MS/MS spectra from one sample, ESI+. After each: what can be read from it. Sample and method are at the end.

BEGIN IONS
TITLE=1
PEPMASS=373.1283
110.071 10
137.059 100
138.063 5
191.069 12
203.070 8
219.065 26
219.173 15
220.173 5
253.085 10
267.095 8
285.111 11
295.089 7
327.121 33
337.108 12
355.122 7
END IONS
Ion C20H21O7+, likely [M+H]+ of C20H20O7; structure open. A better scan would help confirm this. Elutes at 3.8 min.
Peak assignments: 137.059 C8H9O2+; 191.069 C11H11O3+; 253.085 C16H13O3+; 285.111 C17H17O4+ (loss of C3H4O3); 327.121 C19H19O5+ (loss of CH2O2)

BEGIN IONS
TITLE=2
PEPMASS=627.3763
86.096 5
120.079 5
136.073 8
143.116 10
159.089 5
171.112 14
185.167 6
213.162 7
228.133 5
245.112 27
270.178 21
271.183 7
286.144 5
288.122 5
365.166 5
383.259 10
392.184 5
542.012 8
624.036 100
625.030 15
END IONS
Low-mass fragments fit 120.079 C8H10N+, 86.096 C5H12N+. Elutes at 3.4 min.

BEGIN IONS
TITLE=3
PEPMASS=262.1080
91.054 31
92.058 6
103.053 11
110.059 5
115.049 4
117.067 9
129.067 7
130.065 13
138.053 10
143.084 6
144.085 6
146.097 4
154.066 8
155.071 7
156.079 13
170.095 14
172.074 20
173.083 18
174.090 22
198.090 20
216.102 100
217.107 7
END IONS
Ion C14H16NO4+, likely [M+H]+ of C14H15NO4; structure open. Elutes at 3.7 min.
Peak assignments: 91.054 C7H7+; 103.053 C8H7+; 110.059 C6H8NO+; 130.065 C9H8N+; 138.053 C7H8NO2+; 143.084 C11H11+; 156.079 C11H10N+; 170.095 C12H12N+ (loss of C2H4O4); 172.074 C11H10NO+ (loss of C3H6O3); 173.083 C11H11NO+•; 174.090 C11H12NO+ (loss of C3H4O3); 198.090 C13H12NO+ (loss of CH2O2 + H2O)

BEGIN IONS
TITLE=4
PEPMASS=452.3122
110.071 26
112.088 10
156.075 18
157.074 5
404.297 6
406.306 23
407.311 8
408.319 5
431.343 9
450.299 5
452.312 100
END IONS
Mass differences fit CO2 to 408.319. Low-mass fragments fit 157.074 C10H9N2+, 156.075 C6H10N3O2+. Elutes at 4.4 min.

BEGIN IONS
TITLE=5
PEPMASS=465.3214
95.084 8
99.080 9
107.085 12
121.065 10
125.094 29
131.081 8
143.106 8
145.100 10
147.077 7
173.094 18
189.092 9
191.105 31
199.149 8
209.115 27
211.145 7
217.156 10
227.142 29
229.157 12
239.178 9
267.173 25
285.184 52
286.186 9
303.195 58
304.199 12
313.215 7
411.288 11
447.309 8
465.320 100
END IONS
[M+H]+ of C27H44O6; a weak lead is Ecdysone, CC(C(O)CCC(C)(C)O)C1CCC2(O)C3=CC(=O)C4CC(O)C(O)CC4(C)C3CCC12C or something close to it. Likely class: Steroids and steroid derivatives. Elutes at 3.6 min.
Peak assignments: 99.080 C6H11O+; 107.085 C8H11+; 121.065 C8H9O+; 125.094 C8H13O+; 143.106 C8H15O2+; 145.100 C11H13+; 173.094 C12H13O+; 191.105 C12H15O2+; 209.115 C12H17O3+; 211.145 C16H19+; 227.142 C16H19O+; 229.157 C16H21O+; 239.178 C18H23+; 303.195 C19H27O3+; 411.288 C27H39O3+ (loss of 3 H2O); 447.309 C27H43O5+ (loss of H2O); 465.320 C27H45O6+ (precursor)
Structure candidates for C27H44O6 [M+H]+, most likely first: CC(C)(O)CCC(O)C(C)(O)C1CCC2C3=CC(=O)C4CC(O)C(O)CC4(C)C3CCC21C: 0.14; Ecdysone, CC(C(O)CCC(C)(C)O)C1CCC2(O)C3=CC(=O)C4CC(O)C(O)CC4(C)C3CCC12C: 0.05; 2-Deoxy-20-hydroxyecdysone, CC(C)(O)CCC(O)C(C)(O)C1CCC2(O)C3=CC(=O)C4CC(O)CCC4(C)C3CCC12C: 0.03; other: 0.78

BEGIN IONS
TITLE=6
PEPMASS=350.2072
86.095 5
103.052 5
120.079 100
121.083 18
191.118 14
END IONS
[M+H]+ of C18H27N3O4; a weak lead is Ala-Phe-Ile, CCC(C)C(NC(=O)C(Cc1ccccc1)NC(=O)C(C)N)C(=O)O or something close to it. Elutes at 3.3 min.
Peak assignments: 86.095 C5H12N+; 120.079 C8H10N+

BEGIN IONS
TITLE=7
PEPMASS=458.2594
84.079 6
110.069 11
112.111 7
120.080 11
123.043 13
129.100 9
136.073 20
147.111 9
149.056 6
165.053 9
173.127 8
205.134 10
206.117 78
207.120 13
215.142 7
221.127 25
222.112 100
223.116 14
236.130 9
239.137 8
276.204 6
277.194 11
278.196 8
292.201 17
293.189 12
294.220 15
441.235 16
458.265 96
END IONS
Low-mass fragments fit 147.111 C6H15N2O2+, 123.043 C7H7O2+, 120.080 C8H10N+, 112.111 C7H14N+. Elutes at 2.9 min.

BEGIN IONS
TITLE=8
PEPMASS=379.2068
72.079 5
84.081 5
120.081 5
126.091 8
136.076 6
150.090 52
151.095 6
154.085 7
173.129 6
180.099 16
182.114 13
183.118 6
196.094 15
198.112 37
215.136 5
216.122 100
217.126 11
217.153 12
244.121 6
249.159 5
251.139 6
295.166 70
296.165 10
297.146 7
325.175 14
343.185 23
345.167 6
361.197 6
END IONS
Mass differences fit C6H10O5 to 217.153. Low-mass fragments fit 154.085 C8H12NO2+, 150.090 C9H12NO+, 126.091 C7H12NO+, 84.081 C5H10N+. Elutes at 0.5 min.

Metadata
Source: Homo sapiens
Acquired on: impact
Clinical group: ulcerative colitis
Treatment: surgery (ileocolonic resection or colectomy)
Material: feces
Title: SEED Grants - IBD Fecal
Repository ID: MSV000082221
